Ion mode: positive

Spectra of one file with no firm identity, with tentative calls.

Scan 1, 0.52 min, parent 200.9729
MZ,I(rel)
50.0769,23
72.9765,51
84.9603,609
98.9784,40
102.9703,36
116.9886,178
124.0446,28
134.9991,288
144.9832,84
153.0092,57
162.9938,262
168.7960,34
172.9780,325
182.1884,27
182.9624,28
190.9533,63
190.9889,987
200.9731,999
Likely calcium adduct ion: CaC8H3NO3+. Confidence 0.93.

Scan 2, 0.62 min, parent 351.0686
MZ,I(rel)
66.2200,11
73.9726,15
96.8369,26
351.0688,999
The ion is C11H20KO10+. Another ion of the same compound would help confirm this.

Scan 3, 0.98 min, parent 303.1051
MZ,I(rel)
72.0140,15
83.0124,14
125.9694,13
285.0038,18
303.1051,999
The ion is C11H20NaO8+. Another ion of the same compound would help confirm this.

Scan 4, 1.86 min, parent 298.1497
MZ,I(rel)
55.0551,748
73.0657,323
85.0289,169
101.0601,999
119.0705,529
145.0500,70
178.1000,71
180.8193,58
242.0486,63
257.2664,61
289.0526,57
By mass alone: 119.0705 C5H11O3+, 101.0601 C5H9O2+, 85.0289 C4H5O2+.

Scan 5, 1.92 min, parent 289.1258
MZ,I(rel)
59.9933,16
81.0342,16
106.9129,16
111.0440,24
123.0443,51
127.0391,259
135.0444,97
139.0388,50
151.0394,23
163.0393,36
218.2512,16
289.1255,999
Candidate ion formulas, none certain: C11H22NaO7+, score 0.51. Top candidate: [M+Na]+ of C11H22O7. Assuming C11H22NaO7+: main product ions: 151.0394 C8H7O3+, 139.0388 C7H7O3+, 135.0444 C8H7O2+, 127.0391 C6H7O3+, 123.0443 C7H7O2+, 111.0440 C6H7O2+, 81.0342 C5H5O+.

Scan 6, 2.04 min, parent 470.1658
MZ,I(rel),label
123.0443,361,C7H7O2+
127.0393,36,
137.8492,36,
139.0391,692,C7H7O3+
147.0442,144,C9H7O2+
151.0392,46,C8H7O3+
165.0553,141,C9H9O3+
291.0862,999,C15H15O6+
333.2842,37,
[M+NH4]+ of C21H24O11; a weak lead is Catechin 7-O-glucopyranoside, OCC1OC(Oc2cc(O)c3c(c2)OC(c2ccc(O)c(O)c2)C(O)C3)C(O)C(O)C1O or something close to it. Class: Flavonoids. Confidence 0.53.
Structure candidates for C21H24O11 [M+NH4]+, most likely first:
- Catechin 7-O-glucopyranoside, OCC1OC(Oc2cc(O)c3c(c2)OC(c2ccc(O)c(O)c2)C(O)C3)C(O)C(O)C1O (0.38)
- Catechin 3-O-glucose, OCC1OC(OC2Cc3c(O)cc(O)cc3OC2c2ccc(O)c(O)c2)C(O)C(O)C1O (0.11)
- Catechin-5-O-glucoside, OCC1OC(Oc2cc(O)cc3c2CC(O)C(c2ccc(O)c(O)c2)O3)C(O)C(O)C1O (0.10)
- Catechin 3'-glucoside, OCC1OC(Oc2cc(C3Oc4cc(O)cc(O)c4CC3O)ccc2O)C(O)C(O)C1O (0.04)
- Catechin 4'-O-glucopyranoside, OCC1OC(Oc2ccc(C3Oc4cc(O)cc(O)c4CC3O)cc2O)C(O)C(O)C1O (0.04)
- other (0.33)

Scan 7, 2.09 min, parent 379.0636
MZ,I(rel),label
119.0495,71,C8H7O+
147.0441,581,C9H7O2+
169.0258,198,C9H6NaO2+
215.0158,90,C6H8NaO7+
233.0269,868,C6H10NaO8+
305.3019,26,
342.3876,24,
361.0512,40,
379.0638,999,C15H16NaO10+ precursor
Tentatively Coumaroyl + C6H9O8, O=C(C=Cc1ccc(O)cc1)OC(C(=O)O)C(O)C(O)C(O)C(=O)O (C15H16O10, [M+Na]+). Confidence 0.67.
Structure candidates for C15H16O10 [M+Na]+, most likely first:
- Coumaroyl + C6H9O8, O=C(C=Cc1ccc(O)cc1)OC(C(=O)O)C(O)C(O)C(O)C(=O)O (0.67)
- other (0.33)

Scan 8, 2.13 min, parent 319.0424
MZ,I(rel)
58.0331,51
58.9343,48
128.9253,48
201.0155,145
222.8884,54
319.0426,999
The ion is C13H12NaO8+. Another ion of the same compound would help confirm this.

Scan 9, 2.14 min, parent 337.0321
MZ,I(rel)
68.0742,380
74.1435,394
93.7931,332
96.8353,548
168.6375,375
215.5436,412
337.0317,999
The ion is C13H14KO8+. Another ion of the same compound would help confirm this. Much of the strong signal is not assigned to this ion.

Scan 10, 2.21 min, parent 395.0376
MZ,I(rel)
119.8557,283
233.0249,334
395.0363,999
The ion is C15H16KO10+. Another ion of the same compound would help confirm this.

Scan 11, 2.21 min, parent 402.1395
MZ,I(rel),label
141.9588,36,
147.0442,999,C9H7O2+
148.0474,100,
152.0474,31,
158.9615,32,
163.0391,335,C9H7O3+
164.0423,33,
165.0547,115,C9H9O3+
177.0547,36,
181.0496,57,C9H9O4+
190.0499,28,
321.0583,25,
325.0921,77,C15H17O8+ (loss of C2H7NO2)
339.0713,61,C15H15O9+ (loss of C2H9NO)
346.1500,32,
357.0819,80,C15H17O10+ (loss of C2H7N)
360.1293,132,C15H22NO9+ (loss of C2H2O)
360.1504,50,
361.1325,21,
365.0847,87,
365.1061,42,
374.1084,432,C15H20NO10+ (loss of C2H4)
375.1117,73,
379.0637,190,
380.0671,33,
381.0591,26,
386.2021,22,
388.1602,94,
391.2843,22,
395.0378,52,
402.1396,65,C17H24NO10+ precursor
Ion C17H24NO10+, likely [M+H]+ of C17H23NO10; structure open. Confidence 0.76.

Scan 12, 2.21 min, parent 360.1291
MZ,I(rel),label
57.0345,35,
69.0343,93,C4H5O+
85.0291,595,C4H5O2+
97.0289,191,C5H5O2+
119.0493,44,C8H7O+
127.0393,420,C6H7O3+
131.0492,133,C9H7O+
135.0445,39,
139.0393,79,C7H7O3+
145.0285,45,C9H5O2+
145.0496,385,C6H9O4+
147.0443,650,C9H7O2+
153.0511,26,
163.0392,999,C9H7O3+
163.0604,56,C6H11O5+
163.0759,91,C10H11O2+
164.0418,31,
180.0865,98,C6H14NO5+
181.0498,758,C9H9O4+
274.8475,30,
292.2901,31,
336.7403,33,
360.1302,34,C15H22NO9+ precursor
[M+NH4]+ of C15H18O9; probably Glucocaffeic acid, O=C(O)C=Cc1ccc(OC2OC(CO)C(O)C(O)C2O)c(O)c1 or a near isomer. Confidence 0.86.
Structure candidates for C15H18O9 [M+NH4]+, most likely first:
- Glucocaffeic acid, O=C(O)C=Cc1ccc(OC2OC(CO)C(O)C(O)C2O)c(O)c1 (0.21)
- Caffeic acid 3-glucoside, O=C(O)C=Cc1ccc(O)c(OC2OC(CO)C(O)C(O)C2O)c1 (0.21)
- Caffeic acid hexoside, O=C(C=Cc1ccc(O)c(O)c1)OC1OC(CO)C(O)C(O)C1O (0.11)
- other (0.47)

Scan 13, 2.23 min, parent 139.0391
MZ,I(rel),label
121.0288,999,C7H5O2+ (loss of H2O)
139.0393,61,C7H7O3+ precursor
Ion C7H7O3+, likely [M+H]+ of C7H6O3; structure open. Confidence 0.88.
Structure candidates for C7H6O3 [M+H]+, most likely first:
- Salicylic acid, O=C(O)c1ccccc1O (0.16)
- other (0.84)

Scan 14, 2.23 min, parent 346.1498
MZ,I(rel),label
58.0024,189,
64.0843,192,
85.0293,277,C4H5O2+
121.0286,292,C7H5O2+
139.0391,999,C7H7O3+
168.1307,215,
180.0857,233,
238.7924,203,
Ion formula probably C15H24NO8+. Confidence 0.76.
Structure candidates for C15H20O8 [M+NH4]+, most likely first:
- CCOC(=O)c1ccc(OC2OC(CO)C(O)C(O)C2O)cc1 (0.22)
- ethylvanillin glucoside, CCOc1cc(C=O)ccc1OC1OC(CO)C(O)C(O)C1O (0.05)
- other (0.73)

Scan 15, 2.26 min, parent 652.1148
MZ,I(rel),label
77.0489,30,
77.9308,29,
153.0185,70,C7H5O4+
231.0270,47,
259.0231,152,
269.0586,35,
277.0347,999,C13H9O7+
282.2445,32,
303.0159,258,
423.3514,37,
447.0576,105,C20H15O12+
465.0692,56,
Ion C27H26NO18+, likely [M+NH4]+ of C27H22O18; structure open. Class: Tannins. Confidence 0.96.
Structure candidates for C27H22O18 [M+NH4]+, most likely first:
- Strictinin, O=C(OC1OC2COC(=O)c3cc(O)c(O)c(O)c3-c3c(cc(O)c(O)c3O)C(=O)OC2C(O)C1O)c1cc(O)c(O)c(O)c1 (0.10)
- sanguiin h4, O=C(OC1OC(CO)C(O)C2OC(=O)c3cc(O)c(O)c(O)c3-c3c(cc(O)c(O)c3O)C(=O)OC12)c1cc(O)c(O)c(O)c1 (0.05)
- O=C(OC1C(O)OC2COC(=O)c3cc(O)c(O)c(O)c3-c3c(cc(O)c(O)c3O)C(=O)OC2C1O)c1cc(O)c(O)c(O)c1 (0.04)
- Hippomannin A, O=CC(OC(=O)c1cc(O)c(O)c(O)c1)C(O)C1OC(=O)c2cc(O)c(O)c(O)c2-c2c(cc(O)c(O)c2O)C(=O)OCC1O (0.04)
- other (0.77)

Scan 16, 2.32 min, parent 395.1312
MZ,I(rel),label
53.9568,15,
108.8571,14,
136.1243,14,
185.0422,29,C6H10NaO5+
232.0704,125,C11H13NaO4+•
233.0787,61,C11H14NaO4+
364.1115,22,
395.1322,999,C17H24NaO9+ precursor
[M+Na]+ of C17H24O9; probably Syringin, COc1cc(C=CCO)cc(OC)c1OC1OC(CO)C(O)C(O)C1O or a near isomer. Class: Organooxygen compounds. Confidence 0.90.
Structure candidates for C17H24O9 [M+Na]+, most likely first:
- Syringin, COc1cc(C=CCO)cc(OC)c1OC1OC(CO)C(O)C(O)C1O (0.90)
- other (0.10)
